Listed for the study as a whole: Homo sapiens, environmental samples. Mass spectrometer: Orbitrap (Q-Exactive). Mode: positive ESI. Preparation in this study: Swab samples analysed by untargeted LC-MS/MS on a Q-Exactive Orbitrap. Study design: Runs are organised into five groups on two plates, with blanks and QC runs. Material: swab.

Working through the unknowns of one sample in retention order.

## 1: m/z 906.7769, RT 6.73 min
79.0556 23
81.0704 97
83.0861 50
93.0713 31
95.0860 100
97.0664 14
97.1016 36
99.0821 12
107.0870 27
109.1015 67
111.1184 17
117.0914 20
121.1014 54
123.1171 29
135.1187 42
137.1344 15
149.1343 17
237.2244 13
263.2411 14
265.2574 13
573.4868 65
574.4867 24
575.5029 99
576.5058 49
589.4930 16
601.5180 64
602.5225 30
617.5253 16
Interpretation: Ion formula probably C55H104NO8+. Estimated probability 0.54.
Annotated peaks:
  m/z 601.5180 C39H69O4+
  m/z 575.5029 C37H67O4+
  m/z 573.4868 C37H65O4+
  m/z 123.1171 C9H15+
  m/z 121.1014 C9H13+
  m/z 117.0914 C6H13O2+
  m/z 109.1015 C8H13+
  m/z 97.1016 C7H13+
  m/z 95.0860 C7H11+
  m/z 83.0861 C6H11+
  m/z 81.0704 C6H9+

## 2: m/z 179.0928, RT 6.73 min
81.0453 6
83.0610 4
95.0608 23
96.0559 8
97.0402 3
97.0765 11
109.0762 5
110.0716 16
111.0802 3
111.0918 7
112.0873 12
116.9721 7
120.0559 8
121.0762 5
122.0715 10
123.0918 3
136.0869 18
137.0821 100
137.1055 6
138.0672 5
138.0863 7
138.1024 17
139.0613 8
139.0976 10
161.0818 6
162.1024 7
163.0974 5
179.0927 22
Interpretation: Likely formula C8H10N4O ([M+H]+, ion C8H11N4O+). Estimated probability 0.84.
Annotated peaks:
  m/z 179.0927 precursor
  m/z 161.0818 C8H9N4+ (loss of H2O)
  m/z 139.0613 C5H7N4O+ (loss of C3H4)
  m/z 138.0672 C6H8N3O+ (loss of C2H3N)
  m/z 137.0821 C6H9N4+ (loss of C2H2O)
  m/z 136.0869 C7H10N3+ (loss of HNCO)
  m/z 122.0715 C6H8N3+ (loss of C2H3NO)
  m/z 121.0762 C7H9N2+ (loss of CH2N2O)
  m/z 120.0559 C6H6N3+ (loss of C2H5NO)
  m/z 112.0873 C5H10N3+ (loss of C3HNO)
  m/z 111.0918 C6H11N2+ (loss of C2N2O)
  m/z 110.0716 C5H8N3+ (loss of C3H3NO)
  m/z 109.0762 C6H9N2+ (loss of C2H2N2O)
  m/z 97.0765 C5H9N2+ (loss of C3H2N2O)
  m/z 96.0559 C4H6N3+ (loss of C4H5NO)
  m/z 95.0608 C5H7N2+ (loss of C3H4N2O)
  m/z 81.0453 C4H5N2+ (loss of C4H6N2O)

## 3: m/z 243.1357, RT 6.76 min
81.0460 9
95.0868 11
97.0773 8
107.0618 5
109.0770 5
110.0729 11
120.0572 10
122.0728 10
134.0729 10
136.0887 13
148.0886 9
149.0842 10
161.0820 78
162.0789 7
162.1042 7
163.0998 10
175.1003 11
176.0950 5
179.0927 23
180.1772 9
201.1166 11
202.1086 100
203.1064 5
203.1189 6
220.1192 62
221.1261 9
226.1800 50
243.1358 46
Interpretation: Composition C12H15N6+; not identified further. Another ion of the same compound would help confirm this.

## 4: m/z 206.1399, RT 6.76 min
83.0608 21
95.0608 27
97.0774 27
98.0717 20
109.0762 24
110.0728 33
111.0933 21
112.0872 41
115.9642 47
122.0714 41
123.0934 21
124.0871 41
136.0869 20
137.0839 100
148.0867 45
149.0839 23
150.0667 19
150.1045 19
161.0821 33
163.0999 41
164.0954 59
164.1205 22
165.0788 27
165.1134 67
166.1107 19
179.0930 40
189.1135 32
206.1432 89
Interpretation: Losses from the precursor: NH3 to 189.1135, C2H7N to 161.0821. By mass alone: 148.0867 C8H10N3+, 136.0869 C7H10N3+, 124.0871 C6H10N3+, 122.0714 C6H8N3+, 112.0872 C5H10N3+, 109.0762 C6H9N2+, 95.0608 C5H7N2+, 83.0608 C4H7N2+.

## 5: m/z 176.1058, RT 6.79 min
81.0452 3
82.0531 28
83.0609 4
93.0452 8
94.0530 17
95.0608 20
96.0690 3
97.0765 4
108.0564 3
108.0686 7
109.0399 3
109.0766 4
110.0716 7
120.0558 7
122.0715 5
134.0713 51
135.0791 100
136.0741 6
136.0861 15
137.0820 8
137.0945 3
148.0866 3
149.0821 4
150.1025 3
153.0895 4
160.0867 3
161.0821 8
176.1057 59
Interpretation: By mass alone: 134.0713 C7H8N3+, 120.0558 C6H6N3+, 110.0716 C5H8N3+.

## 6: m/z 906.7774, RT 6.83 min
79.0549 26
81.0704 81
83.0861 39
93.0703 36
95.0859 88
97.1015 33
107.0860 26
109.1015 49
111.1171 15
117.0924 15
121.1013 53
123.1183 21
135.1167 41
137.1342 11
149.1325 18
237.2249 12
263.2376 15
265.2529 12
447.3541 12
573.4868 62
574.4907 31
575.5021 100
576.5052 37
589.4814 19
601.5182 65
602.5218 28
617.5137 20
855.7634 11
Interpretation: Ion formula probably C55H104NO8+. Estimated probability 0.54.
Annotated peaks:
  m/z 617.5137 C39H69O5+
  m/z 601.5182 C39H69O4+
  m/z 589.4814 C37H65O5+
  m/z 575.5021 C37H67O4+
  m/z 573.4868 C37H65O4+
  m/z 265.2529 C18H33O+
  m/z 263.2376 C18H31O+
  m/z 149.1325 C11H17+
  m/z 135.1167 C10H15+
  m/z 121.1013 C9H13+
  m/z 111.1171 C8H15+
  m/z 109.1015 C8H13+
  m/z 107.0860 C8H11+
  m/z 97.1015 C7H13+
  m/z 95.0859 C7H11+
  m/z 93.0703 C7H9+
  m/z 83.0861 C6H11+
  m/z 81.0704 C6H9+
  m/z 79.0549 C6H7+

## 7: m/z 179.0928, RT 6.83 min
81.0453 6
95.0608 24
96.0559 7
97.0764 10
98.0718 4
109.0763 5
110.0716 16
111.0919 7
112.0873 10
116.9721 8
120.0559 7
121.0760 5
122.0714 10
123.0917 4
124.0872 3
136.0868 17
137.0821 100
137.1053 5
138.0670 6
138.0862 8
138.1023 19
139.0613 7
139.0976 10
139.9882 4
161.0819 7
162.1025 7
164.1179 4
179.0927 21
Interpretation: Likely formula C8H10N4O ([M+H]+, ion C8H11N4O+). Estimated probability 0.84.
Annotated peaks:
  m/z 179.0927 precursor
  m/z 161.0819 C8H9N4+ (loss of H2O)
  m/z 139.0613 C5H7N4O+ (loss of C3H4)
  m/z 138.0670 C6H8N3O+ (loss of C2H3N)
  m/z 137.0821 C6H9N4+ (loss of C2H2O)
  m/z 136.0868 C7H10N3+ (loss of HNCO)
  m/z 122.0714 C6H8N3+ (loss of C2H3NO)
  m/z 121.0760 C7H9N2+ (loss of CH2N2O)
  m/z 120.0559 C6H6N3+ (loss of C2H5NO)
  m/z 112.0873 C5H10N3+ (loss of C3HNO)
  m/z 111.0919 C6H11N2+ (loss of C2N2O)
  m/z 110.0716 C5H8N3+ (loss of C3H3NO)
  m/z 109.0763 C6H9N2+ (loss of C2H2N2O)
  m/z 97.0764 C5H9N2+ (loss of C3H2N2O)
  m/z 96.0559 C4H6N3+ (loss of C4H5NO)
  m/z 95.0608 C5H7N2+ (loss of C3H4N2O)
  m/z 81.0453 C4H5N2+ (loss of C4H6N2O)

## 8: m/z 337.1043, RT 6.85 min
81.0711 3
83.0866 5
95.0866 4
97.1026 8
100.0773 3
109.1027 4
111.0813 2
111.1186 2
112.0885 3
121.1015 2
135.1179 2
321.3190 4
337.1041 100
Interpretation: Ion formula probably C18H18NaO5+. This scan alone may not settle the call.

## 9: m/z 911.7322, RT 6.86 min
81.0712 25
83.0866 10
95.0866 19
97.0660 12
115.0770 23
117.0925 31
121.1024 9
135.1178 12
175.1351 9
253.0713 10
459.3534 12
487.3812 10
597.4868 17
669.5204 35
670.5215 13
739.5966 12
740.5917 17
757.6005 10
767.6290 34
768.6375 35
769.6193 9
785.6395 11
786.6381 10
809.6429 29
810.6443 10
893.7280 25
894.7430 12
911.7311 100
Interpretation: Ion formula probably C55H100NaO8+. Another ion of the same compound would help confirm this.

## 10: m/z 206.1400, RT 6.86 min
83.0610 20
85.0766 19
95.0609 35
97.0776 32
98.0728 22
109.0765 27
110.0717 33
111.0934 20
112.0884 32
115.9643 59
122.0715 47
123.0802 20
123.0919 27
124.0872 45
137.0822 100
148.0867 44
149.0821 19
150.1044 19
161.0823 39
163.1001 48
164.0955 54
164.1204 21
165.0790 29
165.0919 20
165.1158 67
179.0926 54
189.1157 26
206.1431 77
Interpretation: Losses from the precursor: C2H7N to 161.0823. By mass alone: 161.0823 C8H9N4+, 149.0821 C7H9N4+, 148.0867 C8H10N3+, 137.0822 C6H9N4+, 124.0872 C6H10N3+, 122.0715 C6H8N3+, 109.0765 C6H9N2+, 95.0609 C5H7N2+, 85.0766 C4H9N2+, 83.0610 C4H7N2+.

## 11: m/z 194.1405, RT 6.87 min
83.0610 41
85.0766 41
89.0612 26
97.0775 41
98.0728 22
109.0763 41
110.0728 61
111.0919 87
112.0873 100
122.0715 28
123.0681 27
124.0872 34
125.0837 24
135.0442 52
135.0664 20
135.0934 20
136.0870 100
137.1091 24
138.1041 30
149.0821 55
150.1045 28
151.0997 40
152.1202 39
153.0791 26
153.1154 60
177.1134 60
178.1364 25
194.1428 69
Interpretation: Candidate ion formulas, none certain: C9H16N5+, score 0.64. Top candidate: [M+H]+ of C9H15N5. Under C9H16N5+: fragment formulas: 149.0821 C7H9N4+, 136.0870 C7H10N3+, 124.0872 C6H10N3+, 122.0715 C6H8N3+, 112.0873 C5H10N3+, 111.0919 C6H11N2+, 109.0763 C6H9N2+, 85.0766 C4H9N2+, 83.0610 C4H7N2+. Losses from the precursor: NH3 to 177.1134, C2H7N to 149.0821.

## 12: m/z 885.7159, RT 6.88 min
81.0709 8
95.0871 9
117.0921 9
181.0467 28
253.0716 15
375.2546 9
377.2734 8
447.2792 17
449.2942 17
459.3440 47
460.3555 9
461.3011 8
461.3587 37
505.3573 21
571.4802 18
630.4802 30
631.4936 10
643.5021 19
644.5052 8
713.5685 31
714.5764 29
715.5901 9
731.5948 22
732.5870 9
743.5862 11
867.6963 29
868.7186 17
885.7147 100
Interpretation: Ion formula probably C53H98NaO8+. Another ion of the same compound would help confirm this.

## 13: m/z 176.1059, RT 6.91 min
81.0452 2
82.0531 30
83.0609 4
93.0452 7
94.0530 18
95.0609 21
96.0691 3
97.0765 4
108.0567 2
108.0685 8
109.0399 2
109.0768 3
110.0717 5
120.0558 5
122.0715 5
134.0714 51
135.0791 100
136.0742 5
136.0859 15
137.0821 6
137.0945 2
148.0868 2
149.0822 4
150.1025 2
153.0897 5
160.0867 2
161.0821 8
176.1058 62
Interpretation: By mass alone: 134.0714 C7H8N3+, 122.0715 C6H8N3+, 120.0558 C6H6N3+.

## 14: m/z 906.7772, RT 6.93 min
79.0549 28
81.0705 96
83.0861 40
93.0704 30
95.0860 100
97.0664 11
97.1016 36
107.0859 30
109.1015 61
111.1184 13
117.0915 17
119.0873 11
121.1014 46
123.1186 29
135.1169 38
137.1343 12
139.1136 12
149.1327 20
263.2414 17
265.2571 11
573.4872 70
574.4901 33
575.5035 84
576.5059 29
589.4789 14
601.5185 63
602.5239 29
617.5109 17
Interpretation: Ion formula probably C55H104NO8+. Estimated probability 0.54.
Annotated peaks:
  m/z 601.5185 C39H69O4+
  m/z 575.5035 C37H67O4+
  m/z 573.4872 C37H65O4+
  m/z 149.1327 C11H17+
  m/z 135.1169 C10H15+
  m/z 121.1014 C9H13+
  m/z 117.0915 C6H13O2+
  m/z 109.1015 C8H13+
  m/z 107.0859 C8H11+
  m/z 97.1016 C7H13+
  m/z 95.0860 C7H11+
  m/z 93.0704 C7H9+
  m/z 83.0861 C6H11+
  m/z 81.0705 C6H9+
  m/z 79.0549 C6H7+

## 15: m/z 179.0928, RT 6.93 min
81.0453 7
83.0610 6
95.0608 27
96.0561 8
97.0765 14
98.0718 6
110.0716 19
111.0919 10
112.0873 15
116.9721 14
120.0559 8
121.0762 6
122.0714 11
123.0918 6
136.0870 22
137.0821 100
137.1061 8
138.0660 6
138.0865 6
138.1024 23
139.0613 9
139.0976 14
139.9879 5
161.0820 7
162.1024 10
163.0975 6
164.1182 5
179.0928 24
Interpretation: Likely formula C8H10N4O ([M+H]+, ion C8H11N4O+). Estimated probability 0.83.
Annotated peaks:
  m/z 179.0928 precursor
  m/z 161.0820 C8H9N4+ (loss of H2O)
  m/z 139.0613 C5H7N4O+ (loss of C3H4)
  m/z 138.0660 C6H8N3O+ (loss of C2H3N)
  m/z 137.0821 C6H9N4+ (loss of C2H2O)
  m/z 136.0870 C7H10N3+ (loss of HNCO)
  m/z 122.0714 C6H8N3+ (loss of C2H3NO)
  m/z 121.0762 C7H9N2+ (loss of CH2N2O)
  m/z 120.0559 C6H6N3+ (loss of C2H5NO)
  m/z 112.0873 C5H10N3+ (loss of C3HNO)
  m/z 111.0919 C6H11N2+ (loss of C2N2O)
  m/z 110.0716 C5H8N3+ (loss of C3H3NO)
  m/z 98.0718 C4H8N3+ (loss of C4H3NO)
  m/z 97.0765 C5H9N2+ (loss of C3H2N2O)
  m/z 96.0561 C4H6N3+ (loss of C4H5NO)
  m/z 95.0608 C5H7N2+ (loss of C3H4N2O)
  m/z 83.0610 C4H7N2+ (loss of C4H4N2O)
  m/z 81.0453 C4H5N2+ (loss of C4H6N2O)

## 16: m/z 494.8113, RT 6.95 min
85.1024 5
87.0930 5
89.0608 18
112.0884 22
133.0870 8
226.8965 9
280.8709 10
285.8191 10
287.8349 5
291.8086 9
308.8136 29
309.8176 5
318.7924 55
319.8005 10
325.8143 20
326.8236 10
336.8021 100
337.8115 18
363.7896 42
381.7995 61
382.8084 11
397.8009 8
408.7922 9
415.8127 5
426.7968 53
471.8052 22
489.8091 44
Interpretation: Reads as inorganic or metal-containing ion. Estimated probability 0.80.

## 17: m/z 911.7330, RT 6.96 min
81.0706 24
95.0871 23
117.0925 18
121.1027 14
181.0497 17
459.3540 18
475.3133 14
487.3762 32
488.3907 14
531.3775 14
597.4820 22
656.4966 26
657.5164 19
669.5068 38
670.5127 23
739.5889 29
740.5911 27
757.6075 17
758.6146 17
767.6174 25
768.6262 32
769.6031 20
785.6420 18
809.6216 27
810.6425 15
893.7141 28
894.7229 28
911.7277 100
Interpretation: Ion formula probably C55H100NaO8+. Another ion of the same compound would help confirm this.

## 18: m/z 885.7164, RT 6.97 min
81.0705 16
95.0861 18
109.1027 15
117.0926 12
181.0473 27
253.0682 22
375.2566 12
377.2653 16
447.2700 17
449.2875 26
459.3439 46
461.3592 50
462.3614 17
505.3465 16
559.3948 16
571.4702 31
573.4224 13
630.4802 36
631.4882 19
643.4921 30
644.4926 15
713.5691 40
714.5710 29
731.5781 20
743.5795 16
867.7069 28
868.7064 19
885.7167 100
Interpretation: Ion formula probably C53H98NaO8+.
Annotated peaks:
  m/z 885.7167 precursor
  m/z 867.7069 C53H96NaO7+ (loss of H2O)
  m/z 743.5795 C44H80NaO7+
  m/z 731.5781 C43H80NaO7+
  m/z 713.5691 C43H78NaO6+
  m/z 643.4921 C38H68NaO6+
  m/z 461.3592 C27H50NaO4+
  m/z 459.3439 C27H48NaO4+
  m/z 449.2875 C24H42NaO6+
  m/z 377.2653 C21H38NaO4+
  m/z 253.0682 C10H14NaO6+
  m/z 181.0473 C7H10NaO4+
  m/z 95.0861 C7H11+
  m/z 81.0705 C6H9+

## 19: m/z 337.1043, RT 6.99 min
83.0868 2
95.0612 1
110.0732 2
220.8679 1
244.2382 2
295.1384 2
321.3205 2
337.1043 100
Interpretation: Ion formula probably C18H18NaO5+. This scan alone may not settle the call.
